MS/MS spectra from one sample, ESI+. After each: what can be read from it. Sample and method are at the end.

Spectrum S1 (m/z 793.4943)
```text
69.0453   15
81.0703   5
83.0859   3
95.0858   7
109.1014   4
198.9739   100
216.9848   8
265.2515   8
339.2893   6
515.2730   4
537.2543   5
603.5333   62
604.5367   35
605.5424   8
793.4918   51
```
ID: Low-mass fragments fit 95.0858 C7H11+, 69.0453 C3H5N2+. No formula scored well. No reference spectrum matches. Observed at 17.9 min.

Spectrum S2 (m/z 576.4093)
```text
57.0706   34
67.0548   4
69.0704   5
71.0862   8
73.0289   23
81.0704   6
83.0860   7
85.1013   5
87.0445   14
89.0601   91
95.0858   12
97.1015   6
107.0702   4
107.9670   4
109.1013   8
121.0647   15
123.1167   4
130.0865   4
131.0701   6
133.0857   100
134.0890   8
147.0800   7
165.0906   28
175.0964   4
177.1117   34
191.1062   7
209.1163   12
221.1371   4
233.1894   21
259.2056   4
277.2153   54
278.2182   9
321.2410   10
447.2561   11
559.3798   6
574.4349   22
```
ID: Low-mass fragments fit 109.1013 C8H13+, 97.1015 C7H13+, 95.0858 C7H11+, 89.0601 C4H9O2+, 87.0445 C4H7O2+, 83.0860 C6H11+, 81.0704 C6H9+, 73.0289 C3H5O2+, 71.0862 C5H11+, 69.0704 C5H9+, 57.0706 C4H9+. No formula scored well. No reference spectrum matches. Observed at 17.9 min.

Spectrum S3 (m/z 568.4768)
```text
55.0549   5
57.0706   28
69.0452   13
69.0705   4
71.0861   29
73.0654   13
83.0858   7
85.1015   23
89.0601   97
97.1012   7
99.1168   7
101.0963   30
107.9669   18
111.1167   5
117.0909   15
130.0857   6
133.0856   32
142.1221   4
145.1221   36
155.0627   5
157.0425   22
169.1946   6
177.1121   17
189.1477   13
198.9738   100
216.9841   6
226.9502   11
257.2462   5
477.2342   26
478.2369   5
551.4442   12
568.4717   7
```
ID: Low-mass fragments fit 111.1167 C8H15+, 101.0963 C6H13O+, 99.1168 C7H15+, 97.1012 C7H13+, 89.0601 C4H9O2+, 85.1015 C6H13+, 83.0858 C6H11+, 73.0654 C4H9O+, 71.0861 C5H11+, 69.0452 C3H5N2+, 57.0706 C4H9+, 55.0549 C4H7+. No formula scored well. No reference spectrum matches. Observed at 17.9 min.

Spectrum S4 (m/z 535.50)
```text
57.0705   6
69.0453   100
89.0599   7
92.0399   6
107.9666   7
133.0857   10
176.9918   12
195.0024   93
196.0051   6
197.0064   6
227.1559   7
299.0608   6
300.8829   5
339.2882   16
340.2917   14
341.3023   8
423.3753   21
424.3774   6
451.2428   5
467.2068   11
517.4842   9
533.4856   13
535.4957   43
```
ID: Low-mass fragments fit 89.0599 C4H9O2+, 69.0453 C3H5N2+, 57.0705 C4H9+. No formula scored well. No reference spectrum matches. Observed at 18.0 min.

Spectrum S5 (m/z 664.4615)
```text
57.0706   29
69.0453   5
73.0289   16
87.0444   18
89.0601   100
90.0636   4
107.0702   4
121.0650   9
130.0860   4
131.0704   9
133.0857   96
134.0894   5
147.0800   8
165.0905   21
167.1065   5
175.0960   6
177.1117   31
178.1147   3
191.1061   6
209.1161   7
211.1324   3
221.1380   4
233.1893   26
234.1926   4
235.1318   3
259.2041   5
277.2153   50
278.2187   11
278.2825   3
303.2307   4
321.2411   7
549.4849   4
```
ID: Low-mass fragments fit 121.0650 C8H9O+, 89.0601 C4H9O2+, 87.0444 C4H7O2+, 73.0289 C3H5O2+, 69.0453 C3H5N2+, 57.0706 C4H9+. No formula scored well. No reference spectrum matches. Observed at 17.8 min.

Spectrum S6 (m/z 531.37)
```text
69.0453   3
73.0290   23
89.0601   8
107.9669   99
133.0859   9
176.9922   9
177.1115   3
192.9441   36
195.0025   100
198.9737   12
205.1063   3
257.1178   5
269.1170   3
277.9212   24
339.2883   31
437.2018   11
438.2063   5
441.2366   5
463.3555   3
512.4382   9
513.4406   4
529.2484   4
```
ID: Low-mass fragments fit 89.0601 C4H9O2+, 73.0290 C3H5O2+. No formula scored well. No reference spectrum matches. Observed at 17.8 min.

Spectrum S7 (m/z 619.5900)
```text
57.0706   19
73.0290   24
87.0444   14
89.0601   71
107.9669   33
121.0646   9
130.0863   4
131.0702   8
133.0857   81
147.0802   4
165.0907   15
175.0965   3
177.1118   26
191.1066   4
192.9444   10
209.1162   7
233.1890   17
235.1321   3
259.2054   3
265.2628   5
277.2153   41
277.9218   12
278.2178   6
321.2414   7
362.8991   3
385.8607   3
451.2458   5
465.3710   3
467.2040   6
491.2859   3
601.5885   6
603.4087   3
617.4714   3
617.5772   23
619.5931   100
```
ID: Low-mass fragments fit 89.0601 C4H9O2+, 87.0444 C4H7O2+, 73.0290 C3H5O2+, 57.0706 C4H9+. No formula scored well. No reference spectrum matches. Observed at 17.9 min.

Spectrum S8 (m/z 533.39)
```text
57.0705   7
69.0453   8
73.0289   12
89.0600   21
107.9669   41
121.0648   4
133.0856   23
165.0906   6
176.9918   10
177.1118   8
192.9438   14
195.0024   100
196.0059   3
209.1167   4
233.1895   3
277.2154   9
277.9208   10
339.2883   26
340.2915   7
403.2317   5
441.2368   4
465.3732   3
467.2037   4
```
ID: Low-mass fragments fit 89.0600 C4H9O2+, 73.0289 C3H5O2+, 69.0453 C3H5N2+, 57.0705 C4H9+. No formula scored well. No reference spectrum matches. Observed at 18.0 min.

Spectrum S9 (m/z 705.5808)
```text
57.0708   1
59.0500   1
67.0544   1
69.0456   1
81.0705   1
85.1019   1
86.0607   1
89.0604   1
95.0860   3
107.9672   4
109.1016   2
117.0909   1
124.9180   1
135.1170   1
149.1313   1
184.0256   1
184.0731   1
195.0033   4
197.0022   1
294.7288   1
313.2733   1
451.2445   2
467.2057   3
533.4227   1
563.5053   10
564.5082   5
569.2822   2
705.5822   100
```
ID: Low-mass fragments fit 135.1170 C10H15+, 109.1016 C8H13+, 95.0860 C7H11+, 89.0604 C4H9O2+, 86.0607 C4H8NO+, 85.1019 C6H13+, 81.0705 C6H9+, 69.0456 C3H5N2+, 67.0544 C5H7+, 59.0500 C3H7O+. No formula scored well. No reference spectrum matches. Observed at 17.9 min.

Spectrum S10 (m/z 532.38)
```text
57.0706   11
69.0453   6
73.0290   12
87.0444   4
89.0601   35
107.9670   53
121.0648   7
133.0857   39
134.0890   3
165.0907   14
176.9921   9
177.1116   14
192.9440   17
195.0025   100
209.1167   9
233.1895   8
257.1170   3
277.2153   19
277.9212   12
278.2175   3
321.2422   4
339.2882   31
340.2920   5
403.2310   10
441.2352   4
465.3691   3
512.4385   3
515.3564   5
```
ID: Low-mass fragments fit 89.0601 C4H9O2+, 73.0290 C3H5O2+, 69.0453 C3H5N2+, 57.0706 C4H9+. No formula scored well. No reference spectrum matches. Observed at 18.0 min.

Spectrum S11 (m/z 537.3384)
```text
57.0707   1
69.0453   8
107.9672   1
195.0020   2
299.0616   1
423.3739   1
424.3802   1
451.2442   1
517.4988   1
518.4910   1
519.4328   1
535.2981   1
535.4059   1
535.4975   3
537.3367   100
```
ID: Low-mass fragments fit 69.0453 C3H5N2+, 57.0707 C4H9+. No formula scored well. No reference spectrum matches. Observed at 17.9 min.

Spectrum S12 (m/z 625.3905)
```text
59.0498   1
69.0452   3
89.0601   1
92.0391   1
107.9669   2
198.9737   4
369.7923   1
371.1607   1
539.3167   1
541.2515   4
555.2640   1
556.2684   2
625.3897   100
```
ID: Low-mass fragments fit 89.0601 C4H9O2+, 69.0452 C3H5N2+, 59.0498 C3H7O+. No formula scored well. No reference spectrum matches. Observed at 18.0 min.

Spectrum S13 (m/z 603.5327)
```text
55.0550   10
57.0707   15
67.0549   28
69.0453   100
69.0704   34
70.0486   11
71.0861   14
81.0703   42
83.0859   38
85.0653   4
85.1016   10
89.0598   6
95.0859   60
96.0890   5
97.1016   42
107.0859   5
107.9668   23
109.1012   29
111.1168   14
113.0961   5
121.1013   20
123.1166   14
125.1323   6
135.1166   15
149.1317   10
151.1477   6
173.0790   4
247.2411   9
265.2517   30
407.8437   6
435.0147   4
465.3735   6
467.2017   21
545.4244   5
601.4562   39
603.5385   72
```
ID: Low-mass fragments fit 135.1166 C10H15+, 125.1323 C9H17+, 123.1166 C9H15+, 121.1013 C9H13+, 111.1168 C8H15+, 109.1012 C8H13+, 97.1016 C7H13+, 95.0859 C7H11+, 89.0598 C4H9O2+, 85.1016 C6H13+, 83.0859 C6H11+, 81.0703 C6H9+, 71.0861 C5H11+, 69.0704 C5H9+, 69.0453 C3H5N2+, 67.0549 C5H7+, 57.0707 C4H9+, 55.0550 C4H7+. No formula scored well. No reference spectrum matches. Observed at 18.0 min.

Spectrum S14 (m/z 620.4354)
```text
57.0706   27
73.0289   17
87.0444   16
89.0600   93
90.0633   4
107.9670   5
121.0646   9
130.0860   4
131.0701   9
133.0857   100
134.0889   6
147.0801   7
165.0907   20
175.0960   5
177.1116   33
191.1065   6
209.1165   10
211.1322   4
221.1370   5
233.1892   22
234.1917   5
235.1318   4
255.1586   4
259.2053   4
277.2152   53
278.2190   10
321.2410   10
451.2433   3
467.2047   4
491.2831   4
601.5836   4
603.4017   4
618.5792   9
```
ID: Low-mass fragments fit 89.0600 C4H9O2+, 87.0444 C4H7O2+, 73.0289 C3H5O2+, 57.0706 C4H9+. No formula scored well. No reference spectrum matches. Observed at 17.8 min.

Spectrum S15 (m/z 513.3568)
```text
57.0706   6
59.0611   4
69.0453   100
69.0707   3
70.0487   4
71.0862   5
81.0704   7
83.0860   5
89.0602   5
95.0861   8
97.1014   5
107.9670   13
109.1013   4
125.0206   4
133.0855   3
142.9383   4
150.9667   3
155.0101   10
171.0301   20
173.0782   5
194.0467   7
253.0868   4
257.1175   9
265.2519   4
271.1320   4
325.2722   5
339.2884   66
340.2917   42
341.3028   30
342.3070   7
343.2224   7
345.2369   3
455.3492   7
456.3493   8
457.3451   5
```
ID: Low-mass fragments fit 97.1014 C7H13+, 95.0861 C7H11+, 89.0602 C4H9O2+, 81.0704 C6H9+, 71.0862 C5H11+, 69.0453 C3H5N2+, 57.0706 C4H9+. No formula scored well. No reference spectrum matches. Observed at 17.9 min.

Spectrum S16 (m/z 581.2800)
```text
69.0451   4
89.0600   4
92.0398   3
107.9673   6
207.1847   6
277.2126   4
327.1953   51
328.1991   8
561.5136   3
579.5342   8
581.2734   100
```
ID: Low-mass fragments fit 89.0600 C4H9O2+, 69.0451 C3H5N2+. No formula scored well. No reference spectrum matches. Observed at 17.9 min.

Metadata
Species: Nostoc punctiforme
MS platform: Q Exactive
Study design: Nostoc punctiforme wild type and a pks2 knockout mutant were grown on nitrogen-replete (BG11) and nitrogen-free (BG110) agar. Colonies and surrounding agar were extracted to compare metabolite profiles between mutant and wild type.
Preparation in this study: Colonies and surrounding agar extracted; analysed by UPLC-MS on a Q Exactive.
Genotype: pks2 knockout
Extract: colony and surrounding agar
Strain: ATCC 29133 (PCC 73102)
Data set: Nostoc punctiforme ATCC 29133
